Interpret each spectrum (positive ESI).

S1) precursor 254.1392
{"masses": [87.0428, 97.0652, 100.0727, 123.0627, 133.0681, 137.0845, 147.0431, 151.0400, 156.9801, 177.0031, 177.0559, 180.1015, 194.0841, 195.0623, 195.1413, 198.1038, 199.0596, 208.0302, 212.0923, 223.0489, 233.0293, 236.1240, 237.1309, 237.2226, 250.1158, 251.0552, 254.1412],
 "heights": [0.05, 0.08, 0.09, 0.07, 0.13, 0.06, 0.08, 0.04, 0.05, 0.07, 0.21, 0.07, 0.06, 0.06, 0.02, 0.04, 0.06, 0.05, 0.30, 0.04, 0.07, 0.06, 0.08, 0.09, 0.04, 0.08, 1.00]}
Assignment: C13H20NO4+; most likely C13H19NO4 as [M+H]+. No structure assigned. Retention 1.7 min.

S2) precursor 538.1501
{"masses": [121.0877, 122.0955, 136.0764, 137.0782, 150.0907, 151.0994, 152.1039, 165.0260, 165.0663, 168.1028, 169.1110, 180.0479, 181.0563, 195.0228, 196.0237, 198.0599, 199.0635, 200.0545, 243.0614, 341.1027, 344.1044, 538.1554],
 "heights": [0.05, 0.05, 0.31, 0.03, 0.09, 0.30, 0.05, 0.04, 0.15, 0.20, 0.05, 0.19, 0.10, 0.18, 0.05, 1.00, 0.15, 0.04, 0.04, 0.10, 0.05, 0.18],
 "label": ["", "", "C8H10NO+", "", "", "C9H13NO+•", "", "", "C8H9N2O2+", "C9H14NO2+", "", "C9H10NOS+", "C9H11NOS+•", "", "", "C9H12NO2S+", "", "C12H10NS+", "C9H11N2O6+", "", "C20H14N3O3+ (C3H14O7S lost)", "C23H28N3O10S+ (precursor)"]}
Assignment: Best ion formula, uncertain: C23H28N3O10S+. Retention 1.8 min.

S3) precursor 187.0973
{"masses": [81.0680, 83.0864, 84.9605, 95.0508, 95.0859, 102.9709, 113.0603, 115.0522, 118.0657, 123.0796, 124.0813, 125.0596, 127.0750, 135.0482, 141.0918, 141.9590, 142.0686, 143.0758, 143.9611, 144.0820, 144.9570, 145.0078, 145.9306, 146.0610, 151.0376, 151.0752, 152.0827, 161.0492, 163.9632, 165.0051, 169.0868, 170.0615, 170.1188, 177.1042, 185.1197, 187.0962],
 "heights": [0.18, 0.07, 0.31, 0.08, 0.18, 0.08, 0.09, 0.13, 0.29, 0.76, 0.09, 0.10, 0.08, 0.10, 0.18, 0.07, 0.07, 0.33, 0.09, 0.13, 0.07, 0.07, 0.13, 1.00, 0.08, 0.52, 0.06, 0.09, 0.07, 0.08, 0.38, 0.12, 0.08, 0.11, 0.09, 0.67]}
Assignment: Best ion formula, uncertain: C9H15O4+. May be an in-source fragment. Much of the strong signal is not assigned to this ion. Retention 1.8 min.

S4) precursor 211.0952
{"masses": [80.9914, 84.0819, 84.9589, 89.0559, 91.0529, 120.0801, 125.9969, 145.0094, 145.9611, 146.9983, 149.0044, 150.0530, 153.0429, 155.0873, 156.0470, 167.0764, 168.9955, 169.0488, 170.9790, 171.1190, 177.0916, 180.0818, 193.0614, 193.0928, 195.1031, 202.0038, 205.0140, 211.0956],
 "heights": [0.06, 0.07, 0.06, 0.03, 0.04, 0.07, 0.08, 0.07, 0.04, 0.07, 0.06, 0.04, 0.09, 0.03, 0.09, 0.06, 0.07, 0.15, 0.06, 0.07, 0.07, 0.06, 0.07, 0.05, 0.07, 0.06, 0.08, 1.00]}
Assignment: Neutral losses: C3H6 to 169.0488. Formula: undetermined. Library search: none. Retention 1.9 min.

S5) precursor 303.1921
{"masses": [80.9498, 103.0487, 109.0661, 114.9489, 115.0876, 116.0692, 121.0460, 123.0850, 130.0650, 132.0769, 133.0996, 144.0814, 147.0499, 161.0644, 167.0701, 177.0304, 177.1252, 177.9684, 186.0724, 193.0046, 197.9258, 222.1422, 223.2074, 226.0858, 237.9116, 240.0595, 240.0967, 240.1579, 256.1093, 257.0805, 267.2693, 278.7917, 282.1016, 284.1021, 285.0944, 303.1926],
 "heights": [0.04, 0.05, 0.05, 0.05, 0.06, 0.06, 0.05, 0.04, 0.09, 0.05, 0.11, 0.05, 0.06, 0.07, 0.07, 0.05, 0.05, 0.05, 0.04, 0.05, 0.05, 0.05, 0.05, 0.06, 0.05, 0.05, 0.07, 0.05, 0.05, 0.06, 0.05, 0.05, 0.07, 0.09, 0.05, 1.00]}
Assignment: Best ion formula, uncertain: C14H27N2O5+. A better scan would help confirm this. Retention 1.9 min.

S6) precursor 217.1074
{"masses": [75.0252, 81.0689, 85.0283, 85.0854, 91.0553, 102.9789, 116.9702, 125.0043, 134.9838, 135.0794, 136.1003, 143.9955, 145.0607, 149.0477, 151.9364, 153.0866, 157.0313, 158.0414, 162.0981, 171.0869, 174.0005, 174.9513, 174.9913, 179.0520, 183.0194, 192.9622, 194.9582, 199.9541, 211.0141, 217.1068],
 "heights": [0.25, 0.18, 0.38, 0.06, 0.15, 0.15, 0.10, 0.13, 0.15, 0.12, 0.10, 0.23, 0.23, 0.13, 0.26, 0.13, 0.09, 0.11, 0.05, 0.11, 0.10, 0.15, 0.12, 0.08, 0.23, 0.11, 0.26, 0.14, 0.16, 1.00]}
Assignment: Best ion formula, uncertain: C10H17O5+. The call may need more than this one scan. Much of the strong signal is not assigned to this ion. Retention 1.9 min.

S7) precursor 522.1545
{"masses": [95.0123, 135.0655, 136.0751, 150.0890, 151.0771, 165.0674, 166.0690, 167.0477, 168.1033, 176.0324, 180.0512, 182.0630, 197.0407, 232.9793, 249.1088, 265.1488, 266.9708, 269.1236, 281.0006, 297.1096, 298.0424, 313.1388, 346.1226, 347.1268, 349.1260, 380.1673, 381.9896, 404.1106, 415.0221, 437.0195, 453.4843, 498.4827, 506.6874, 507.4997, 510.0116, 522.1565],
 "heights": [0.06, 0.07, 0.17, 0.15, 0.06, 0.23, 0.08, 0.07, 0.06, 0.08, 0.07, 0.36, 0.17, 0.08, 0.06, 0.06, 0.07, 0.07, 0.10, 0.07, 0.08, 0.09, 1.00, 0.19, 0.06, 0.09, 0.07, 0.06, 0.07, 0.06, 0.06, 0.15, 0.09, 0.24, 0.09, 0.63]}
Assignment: Neutral losses: C6H8O6 to 346.1226. Low-mass fragments fit 168.1033 C9H14NO2+, 95.0123 C5H3O2+. Formula: undetermined. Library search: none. Retention 2.0 min.

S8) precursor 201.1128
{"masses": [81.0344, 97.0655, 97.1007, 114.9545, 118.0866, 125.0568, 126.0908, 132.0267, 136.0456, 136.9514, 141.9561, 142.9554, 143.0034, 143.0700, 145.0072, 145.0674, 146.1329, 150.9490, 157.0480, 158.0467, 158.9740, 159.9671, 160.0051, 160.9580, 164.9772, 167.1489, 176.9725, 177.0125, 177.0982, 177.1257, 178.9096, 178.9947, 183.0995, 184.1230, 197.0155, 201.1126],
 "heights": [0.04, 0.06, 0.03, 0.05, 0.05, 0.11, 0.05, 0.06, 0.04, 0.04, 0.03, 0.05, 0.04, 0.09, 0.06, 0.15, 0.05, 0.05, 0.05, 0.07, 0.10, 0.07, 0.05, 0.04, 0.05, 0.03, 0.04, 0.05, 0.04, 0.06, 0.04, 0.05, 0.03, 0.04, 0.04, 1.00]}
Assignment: Best ion formula, uncertain: C10H17O4+. May be an in-source fragment. Retention 2.4 min.

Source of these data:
Organism: Homo sapiens
Acquired on: maXis 4G
Preparation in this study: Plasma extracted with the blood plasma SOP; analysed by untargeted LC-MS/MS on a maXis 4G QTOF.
Clinical group: liver cirrhosis
Material: blood plasma
Dataset: Nobel twin study blood plasma
Tags: blood, serum, twins, NAFLD, Cirrhosis
